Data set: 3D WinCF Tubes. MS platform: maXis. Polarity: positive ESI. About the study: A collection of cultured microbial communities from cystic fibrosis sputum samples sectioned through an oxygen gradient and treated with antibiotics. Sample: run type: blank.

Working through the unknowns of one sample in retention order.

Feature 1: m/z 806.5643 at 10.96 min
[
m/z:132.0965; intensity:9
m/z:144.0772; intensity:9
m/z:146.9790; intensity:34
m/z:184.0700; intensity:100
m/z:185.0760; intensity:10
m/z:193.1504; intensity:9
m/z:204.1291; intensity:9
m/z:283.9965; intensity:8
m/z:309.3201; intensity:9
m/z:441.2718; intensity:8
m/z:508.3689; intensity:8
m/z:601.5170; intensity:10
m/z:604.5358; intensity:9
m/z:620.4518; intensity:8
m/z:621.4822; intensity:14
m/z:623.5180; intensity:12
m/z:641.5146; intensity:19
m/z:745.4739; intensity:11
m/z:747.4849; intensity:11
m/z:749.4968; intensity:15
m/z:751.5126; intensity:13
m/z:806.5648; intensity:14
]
Ion formula probably C46H81NO8P+.

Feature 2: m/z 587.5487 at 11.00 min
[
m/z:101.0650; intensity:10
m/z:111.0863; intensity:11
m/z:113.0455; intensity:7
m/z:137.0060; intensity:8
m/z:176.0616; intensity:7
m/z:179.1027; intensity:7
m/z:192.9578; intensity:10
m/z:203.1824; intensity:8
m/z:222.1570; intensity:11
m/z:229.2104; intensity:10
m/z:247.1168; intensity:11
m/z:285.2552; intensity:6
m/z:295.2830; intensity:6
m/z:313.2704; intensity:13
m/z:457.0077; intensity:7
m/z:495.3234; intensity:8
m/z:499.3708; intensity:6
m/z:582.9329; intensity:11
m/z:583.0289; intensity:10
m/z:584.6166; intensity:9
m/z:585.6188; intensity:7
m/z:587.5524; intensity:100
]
Ion formula C36H72N2NaO2+; adduct and structure open. This ion alone may not settle the call.

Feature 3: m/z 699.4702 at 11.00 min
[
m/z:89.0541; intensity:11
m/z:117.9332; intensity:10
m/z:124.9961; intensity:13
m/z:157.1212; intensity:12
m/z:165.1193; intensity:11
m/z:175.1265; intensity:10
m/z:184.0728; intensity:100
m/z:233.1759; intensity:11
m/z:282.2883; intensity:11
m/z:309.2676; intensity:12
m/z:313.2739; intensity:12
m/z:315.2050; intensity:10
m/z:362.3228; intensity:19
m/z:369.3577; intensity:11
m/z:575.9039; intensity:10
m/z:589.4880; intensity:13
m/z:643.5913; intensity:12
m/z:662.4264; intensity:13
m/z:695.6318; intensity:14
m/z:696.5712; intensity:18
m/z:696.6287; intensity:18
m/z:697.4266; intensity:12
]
Ion formula probably C37H68N2O8P+.
Annotated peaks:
  157.1212 C9H17O2+
  362.3228 C20H44NO4+

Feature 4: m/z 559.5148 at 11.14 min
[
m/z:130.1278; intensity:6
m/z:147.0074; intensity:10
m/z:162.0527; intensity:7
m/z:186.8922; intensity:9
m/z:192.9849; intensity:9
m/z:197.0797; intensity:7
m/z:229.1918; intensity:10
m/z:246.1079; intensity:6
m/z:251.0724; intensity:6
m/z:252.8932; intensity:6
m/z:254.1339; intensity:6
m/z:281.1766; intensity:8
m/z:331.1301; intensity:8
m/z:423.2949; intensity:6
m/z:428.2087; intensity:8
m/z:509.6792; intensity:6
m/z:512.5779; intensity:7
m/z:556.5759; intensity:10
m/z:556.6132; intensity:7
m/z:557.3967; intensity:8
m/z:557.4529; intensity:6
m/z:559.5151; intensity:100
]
Ion formula probably C34H68N2NaO2+. This ion alone may not settle the call.

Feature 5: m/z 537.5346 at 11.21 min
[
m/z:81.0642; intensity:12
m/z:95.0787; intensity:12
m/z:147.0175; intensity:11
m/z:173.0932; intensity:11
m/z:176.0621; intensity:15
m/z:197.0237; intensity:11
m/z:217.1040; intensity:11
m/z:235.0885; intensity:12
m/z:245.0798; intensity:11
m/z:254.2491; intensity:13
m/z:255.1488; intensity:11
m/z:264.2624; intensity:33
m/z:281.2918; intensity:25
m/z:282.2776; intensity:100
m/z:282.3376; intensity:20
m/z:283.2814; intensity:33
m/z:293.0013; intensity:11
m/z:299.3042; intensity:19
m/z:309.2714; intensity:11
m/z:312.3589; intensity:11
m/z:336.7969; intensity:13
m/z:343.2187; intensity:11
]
Ion formula probably C34H69N2O2+. This scan alone may not settle the call.

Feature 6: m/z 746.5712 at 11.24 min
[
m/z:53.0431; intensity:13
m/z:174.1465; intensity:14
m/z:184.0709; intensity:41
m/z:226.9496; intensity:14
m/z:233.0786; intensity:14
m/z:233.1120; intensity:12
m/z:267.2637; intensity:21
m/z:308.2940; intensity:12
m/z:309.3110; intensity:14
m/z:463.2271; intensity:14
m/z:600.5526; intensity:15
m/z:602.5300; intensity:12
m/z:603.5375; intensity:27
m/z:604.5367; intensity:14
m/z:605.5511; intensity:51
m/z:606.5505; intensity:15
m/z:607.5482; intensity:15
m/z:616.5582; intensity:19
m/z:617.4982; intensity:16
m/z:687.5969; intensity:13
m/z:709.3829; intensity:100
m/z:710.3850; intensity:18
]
Ion formula probably C41H81NO8P+.

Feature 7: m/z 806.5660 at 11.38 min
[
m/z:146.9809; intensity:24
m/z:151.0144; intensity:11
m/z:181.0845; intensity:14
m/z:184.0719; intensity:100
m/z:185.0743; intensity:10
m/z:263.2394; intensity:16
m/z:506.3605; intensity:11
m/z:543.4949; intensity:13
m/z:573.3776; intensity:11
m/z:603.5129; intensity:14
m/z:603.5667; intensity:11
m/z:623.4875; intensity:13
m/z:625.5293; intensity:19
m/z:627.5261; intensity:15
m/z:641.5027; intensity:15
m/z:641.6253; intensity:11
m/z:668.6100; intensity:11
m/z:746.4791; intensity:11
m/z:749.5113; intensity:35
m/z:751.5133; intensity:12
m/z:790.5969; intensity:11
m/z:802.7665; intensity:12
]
A weak lead: PC 38:6, C46H80NO8P, [M+H]+.
Annotated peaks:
  151.0144 C4H8O4P+
  181.0845 C10H13O3+
  506.3605 C26H53NO6P+
  603.5667 C40H75O3+
  641.5027 C41H70O3P+
  641.6253 C44H81O2+
  749.5113 C43H74O8P+

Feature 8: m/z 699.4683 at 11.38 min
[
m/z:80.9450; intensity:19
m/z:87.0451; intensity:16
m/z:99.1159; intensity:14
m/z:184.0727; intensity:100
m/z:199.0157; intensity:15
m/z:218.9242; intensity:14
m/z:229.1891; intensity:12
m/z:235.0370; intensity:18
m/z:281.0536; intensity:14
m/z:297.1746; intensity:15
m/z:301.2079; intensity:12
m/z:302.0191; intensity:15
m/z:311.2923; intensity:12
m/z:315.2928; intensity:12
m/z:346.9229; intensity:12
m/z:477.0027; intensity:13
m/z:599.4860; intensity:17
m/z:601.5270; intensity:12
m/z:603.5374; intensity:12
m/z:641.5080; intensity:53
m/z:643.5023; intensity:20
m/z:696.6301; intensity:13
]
No confident formula. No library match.

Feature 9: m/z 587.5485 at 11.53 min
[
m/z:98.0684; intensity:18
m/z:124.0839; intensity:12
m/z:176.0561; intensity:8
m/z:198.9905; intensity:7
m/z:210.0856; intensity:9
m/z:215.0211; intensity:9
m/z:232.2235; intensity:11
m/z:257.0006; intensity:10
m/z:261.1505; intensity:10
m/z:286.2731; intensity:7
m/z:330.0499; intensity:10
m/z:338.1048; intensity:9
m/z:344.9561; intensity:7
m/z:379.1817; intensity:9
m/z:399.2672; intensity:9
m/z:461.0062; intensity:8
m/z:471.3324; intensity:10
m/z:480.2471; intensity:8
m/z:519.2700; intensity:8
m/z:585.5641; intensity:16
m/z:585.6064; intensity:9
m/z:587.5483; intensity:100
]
Ion formula C36H72N2NaO2+; adduct and structure open. This ion alone may not settle the call.

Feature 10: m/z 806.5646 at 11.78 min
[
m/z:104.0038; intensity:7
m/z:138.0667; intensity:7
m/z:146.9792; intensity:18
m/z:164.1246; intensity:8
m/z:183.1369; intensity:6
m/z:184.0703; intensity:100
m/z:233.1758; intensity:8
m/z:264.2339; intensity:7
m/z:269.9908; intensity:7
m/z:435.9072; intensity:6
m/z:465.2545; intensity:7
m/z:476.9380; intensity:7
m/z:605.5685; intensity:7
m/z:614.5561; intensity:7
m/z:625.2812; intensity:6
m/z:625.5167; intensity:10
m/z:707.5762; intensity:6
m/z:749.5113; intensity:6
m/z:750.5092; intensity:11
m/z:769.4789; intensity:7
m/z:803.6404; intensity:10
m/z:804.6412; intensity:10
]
Ion formula probably C46H81NO8P+.

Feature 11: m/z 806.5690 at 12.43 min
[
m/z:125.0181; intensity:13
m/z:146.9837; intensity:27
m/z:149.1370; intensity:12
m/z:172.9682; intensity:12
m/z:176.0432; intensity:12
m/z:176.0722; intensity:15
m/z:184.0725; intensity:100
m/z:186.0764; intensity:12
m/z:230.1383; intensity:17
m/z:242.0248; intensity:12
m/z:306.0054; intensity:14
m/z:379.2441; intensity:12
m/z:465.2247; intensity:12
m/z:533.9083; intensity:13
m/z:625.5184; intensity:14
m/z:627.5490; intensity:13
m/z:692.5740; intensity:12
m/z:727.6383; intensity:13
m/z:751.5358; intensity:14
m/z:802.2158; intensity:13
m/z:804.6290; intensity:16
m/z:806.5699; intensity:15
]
Ion formula probably C46H81NO8P+. Likely class: Glycerophospholipids.
Annotated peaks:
  146.9837 C4H4O4P+
  230.1383 C11H20NO4+
  806.5699 C46H81NO8P+ precursor

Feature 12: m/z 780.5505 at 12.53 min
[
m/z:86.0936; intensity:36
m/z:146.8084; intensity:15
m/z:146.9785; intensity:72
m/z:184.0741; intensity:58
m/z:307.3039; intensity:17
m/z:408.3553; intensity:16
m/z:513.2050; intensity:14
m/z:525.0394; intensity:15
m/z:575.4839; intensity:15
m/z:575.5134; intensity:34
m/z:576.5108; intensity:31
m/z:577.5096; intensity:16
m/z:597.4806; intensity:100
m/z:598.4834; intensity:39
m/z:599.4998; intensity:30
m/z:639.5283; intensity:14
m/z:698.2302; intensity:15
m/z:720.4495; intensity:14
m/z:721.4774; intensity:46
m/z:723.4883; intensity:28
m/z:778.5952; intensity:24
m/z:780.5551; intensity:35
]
Ion formula probably C42H80NNaO8P+. Likely class: Glycerophospholipids.
Annotated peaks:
  639.5283 C40H72NaO4+
  721.4774 C39H71NaO8P+
  723.4883 C39H73NaO8P+
  780.5551 C42H80NNaO8P+ precursor

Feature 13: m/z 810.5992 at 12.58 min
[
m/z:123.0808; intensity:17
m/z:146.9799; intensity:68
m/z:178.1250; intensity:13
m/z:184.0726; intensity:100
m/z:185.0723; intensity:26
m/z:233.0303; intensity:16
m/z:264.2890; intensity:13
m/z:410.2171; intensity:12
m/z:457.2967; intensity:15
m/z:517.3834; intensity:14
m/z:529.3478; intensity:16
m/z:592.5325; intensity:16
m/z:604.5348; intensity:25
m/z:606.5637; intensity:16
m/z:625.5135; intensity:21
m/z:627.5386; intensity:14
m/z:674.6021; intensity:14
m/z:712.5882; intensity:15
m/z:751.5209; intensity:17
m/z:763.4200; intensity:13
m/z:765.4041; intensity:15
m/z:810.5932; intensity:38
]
Likely the lipid PC 38:4 (C46H84NO8P, [M+H]+).
Annotated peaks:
  123.0808 C8H11O+
  517.3834 C32H53O5+
  606.5637 C42H72NO+
  751.5209 C43H76O8P+
  810.5932 C46H85NO8P+ precursor

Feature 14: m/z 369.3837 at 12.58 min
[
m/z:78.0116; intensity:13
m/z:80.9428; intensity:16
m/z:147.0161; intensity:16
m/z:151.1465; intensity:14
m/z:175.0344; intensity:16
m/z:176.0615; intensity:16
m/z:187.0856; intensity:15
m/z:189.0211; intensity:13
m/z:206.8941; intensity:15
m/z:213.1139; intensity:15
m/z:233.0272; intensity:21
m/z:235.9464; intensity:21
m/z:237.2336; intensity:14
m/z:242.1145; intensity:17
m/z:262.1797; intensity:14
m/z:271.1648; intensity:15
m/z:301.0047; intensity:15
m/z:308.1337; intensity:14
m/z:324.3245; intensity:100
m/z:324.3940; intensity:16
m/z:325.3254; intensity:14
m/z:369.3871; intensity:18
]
Ion formula probably C23H49N2O+.

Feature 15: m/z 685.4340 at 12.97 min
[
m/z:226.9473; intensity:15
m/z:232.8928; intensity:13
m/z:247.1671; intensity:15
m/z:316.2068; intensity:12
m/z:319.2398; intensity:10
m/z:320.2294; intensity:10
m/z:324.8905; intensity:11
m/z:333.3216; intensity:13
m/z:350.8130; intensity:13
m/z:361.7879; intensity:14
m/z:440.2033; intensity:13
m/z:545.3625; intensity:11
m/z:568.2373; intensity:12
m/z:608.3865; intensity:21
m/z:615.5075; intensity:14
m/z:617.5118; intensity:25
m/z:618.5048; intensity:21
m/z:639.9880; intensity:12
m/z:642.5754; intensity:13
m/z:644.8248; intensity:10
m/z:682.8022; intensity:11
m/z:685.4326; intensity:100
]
Ion formula C42H63NaO4P+; adduct and structure open. This ion alone may not settle the call. Much of the strong signal is not assigned to this ion.

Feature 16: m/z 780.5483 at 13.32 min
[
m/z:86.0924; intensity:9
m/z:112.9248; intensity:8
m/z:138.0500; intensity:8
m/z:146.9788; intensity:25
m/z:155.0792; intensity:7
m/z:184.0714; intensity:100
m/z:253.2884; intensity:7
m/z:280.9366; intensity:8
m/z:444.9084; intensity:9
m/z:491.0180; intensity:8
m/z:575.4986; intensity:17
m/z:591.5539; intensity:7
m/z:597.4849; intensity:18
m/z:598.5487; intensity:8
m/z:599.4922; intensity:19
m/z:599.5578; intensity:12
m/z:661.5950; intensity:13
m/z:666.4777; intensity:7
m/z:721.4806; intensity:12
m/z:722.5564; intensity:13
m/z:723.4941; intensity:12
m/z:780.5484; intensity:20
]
Likely the lipid PC 36:5 (C44H78NO8P, [M+H]+).
Annotated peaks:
  253.2884 C18H37+
  575.4986 C37H67O4+
  599.5578 C37H75O5+
  666.4777 C38H69NO6P+
  721.4806 C41H70O8P+
  723.4941 C41H72O8P+
  780.5484 C44H79NO8P+ precursor

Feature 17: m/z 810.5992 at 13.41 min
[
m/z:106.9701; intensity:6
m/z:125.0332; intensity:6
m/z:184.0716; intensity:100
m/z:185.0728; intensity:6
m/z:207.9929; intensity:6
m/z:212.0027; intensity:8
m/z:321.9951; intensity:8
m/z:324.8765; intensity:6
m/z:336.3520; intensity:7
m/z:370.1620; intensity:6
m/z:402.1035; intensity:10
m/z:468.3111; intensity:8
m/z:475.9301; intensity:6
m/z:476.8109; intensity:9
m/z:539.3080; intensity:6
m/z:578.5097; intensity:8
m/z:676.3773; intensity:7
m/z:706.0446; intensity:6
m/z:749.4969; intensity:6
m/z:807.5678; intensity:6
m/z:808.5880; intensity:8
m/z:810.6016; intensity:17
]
Likely formula C46H84NO8P ([M+H]+, ion C46H85NO8P+). Likely class: Glycerophospholipids.
Annotated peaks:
  539.3080 C29H48O7P+
  578.5097 C36H68NO4+
  810.6016 C46H85NO8P+ precursor
